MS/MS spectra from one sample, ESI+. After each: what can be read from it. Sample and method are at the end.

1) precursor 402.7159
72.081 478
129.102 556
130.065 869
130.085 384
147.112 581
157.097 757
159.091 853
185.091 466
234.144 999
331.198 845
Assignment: Low-mass fragments fit 157.097 C7H13N2O2+, 147.112 C6H15N2O2+, 130.065 C9H8N+, 129.102 C6H13N2O+, 72.081 C4H10N+. Observed at 3.2 min.

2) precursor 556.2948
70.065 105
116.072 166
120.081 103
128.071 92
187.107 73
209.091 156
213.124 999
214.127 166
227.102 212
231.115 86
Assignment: Low-mass fragments fit 128.071 C6H10NO2+, 120.081 C8H10N+, 70.065 C4H8N+. Observed at 3.3 min.

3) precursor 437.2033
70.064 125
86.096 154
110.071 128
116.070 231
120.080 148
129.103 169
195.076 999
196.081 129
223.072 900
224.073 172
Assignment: Tentative composition C20H29N4O7+. (p = 0.58). Observed at 3.2 min.
Assigned peaks: 70.064 C4H8N+ | 86.096 C5H12N+ | 110.071 C5H8N3+ | 116.070 C5H10NO2+ | 120.080 C8H10N+ | 195.076 C9H11N2O3+ | 223.072 C10H11N2O4+

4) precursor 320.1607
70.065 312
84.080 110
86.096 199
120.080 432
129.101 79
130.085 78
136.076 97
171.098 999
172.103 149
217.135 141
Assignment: The ion is C16H22N3O4+. Observed at 3.3 min.

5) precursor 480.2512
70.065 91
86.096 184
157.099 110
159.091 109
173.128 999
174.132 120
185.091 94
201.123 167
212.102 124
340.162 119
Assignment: Low-mass fragments fit 173.128 C8H17N2O2+, 159.091 C10H11N2+, 86.096 C5H12N+, 70.065 C4H8N+. Observed at 3.3 min.

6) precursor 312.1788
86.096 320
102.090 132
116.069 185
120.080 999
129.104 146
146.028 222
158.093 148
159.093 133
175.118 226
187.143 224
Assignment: Low-mass fragments fit 120.080 C8H10N+, 86.096 C5H12N+. Observed at 3.2 min.

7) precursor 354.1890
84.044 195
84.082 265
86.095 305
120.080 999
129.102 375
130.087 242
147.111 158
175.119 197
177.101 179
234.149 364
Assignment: Low-mass fragments fit 129.102 C6H13N2O+, 120.080 C8H10N+, 84.044 C4H6NO+. Observed at 3.3 min.

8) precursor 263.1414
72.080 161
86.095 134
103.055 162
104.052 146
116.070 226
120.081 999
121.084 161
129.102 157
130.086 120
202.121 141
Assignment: C11H23N2O3S+; most likely C11H22N2O3S as [M+H]+. No structure assigned. A better scan would help confirm this. (p = 0.78). Observed at 3.2 min.
Assigned peaks: 72.080 C4H10N+ | 86.095 C5H12N+ | 116.070 C5H10NO2+ | 120.081 C8H10N+ | 129.102 C6H13N2O+ | 130.086 C6H12NO2+

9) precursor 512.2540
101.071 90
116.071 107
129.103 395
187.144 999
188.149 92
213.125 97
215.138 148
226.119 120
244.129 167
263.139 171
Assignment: Low-mass fragments fit 129.103 C6H13N2O+, 101.071 C4H9N2O+. Observed at 3.4 min.

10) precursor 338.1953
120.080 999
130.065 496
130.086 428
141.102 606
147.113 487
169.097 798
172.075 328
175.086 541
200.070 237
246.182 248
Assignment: Low-mass fragments fit 147.113 C6H15N2O2+, 141.102 C7H13N2O+, 130.086 C6H12NO2+, 130.065 C9H8N+, 120.080 C8H10N+. Observed at 3.3 min.

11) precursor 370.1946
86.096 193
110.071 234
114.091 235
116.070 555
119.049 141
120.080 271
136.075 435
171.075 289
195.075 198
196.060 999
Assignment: Low-mass fragments fit 136.075 C8H10NO+, 120.080 C8H10N+, 116.070 C5H10NO2+, 114.091 C6H12NO+, 110.071 C5H8N3+, 86.096 C5H12N+. Observed at 3.2 min.

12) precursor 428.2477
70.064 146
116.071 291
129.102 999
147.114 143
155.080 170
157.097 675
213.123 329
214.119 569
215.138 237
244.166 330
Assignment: Low-mass fragments fit 157.097 C7H13N2O2+, 129.102 C6H13N2O+, 116.071 C5H10NO2+. Observed at 3.3 min.

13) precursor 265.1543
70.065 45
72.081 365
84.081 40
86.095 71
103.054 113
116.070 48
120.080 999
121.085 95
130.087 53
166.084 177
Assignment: C14H21N2O3+; most likely C14H20N2O3 as [M+H]+. No structure assigned. Class: Carboxylic acids and derivatives. (p = 0.98). Observed at 3.2 min.
Ranked candidates for C14H20N2O3 [M+H]+: Valylphenylalanine, CC(C)C(N)C(=O)NC(Cc1ccccc1)C(=O)O 10% | none of these 90%
Assigned peaks: 70.065 C4H8N+ | 72.081 C4H10N+ | 84.081 C5H10N+ | 86.095 C5H12N+ | 103.054 C8H7+ | 116.070 C5H10NO2+ | 120.080 C8H10N+ | 130.087 C6H12NO2+

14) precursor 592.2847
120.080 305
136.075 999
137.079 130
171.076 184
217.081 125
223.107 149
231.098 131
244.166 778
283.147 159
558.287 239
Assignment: Low-mass fragments fit 171.076 C7H11N2O3+, 136.075 C8H10NO+, 120.080 C8H10N+. Observed at 3.4 min.

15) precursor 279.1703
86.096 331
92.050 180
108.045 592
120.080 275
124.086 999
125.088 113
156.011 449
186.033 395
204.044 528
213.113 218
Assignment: Tentative composition C15H23N2O3+. Some main peaks are unassigned, so the spectrum may be mixed. Observed at 3.5 min.

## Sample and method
Sample origin: Acinonyx jubatus
Acquired on: maXis
This injection: health: healthy; material: feces; treatment: original diet (Special Beef); method: C18 positive ESI maXis
Data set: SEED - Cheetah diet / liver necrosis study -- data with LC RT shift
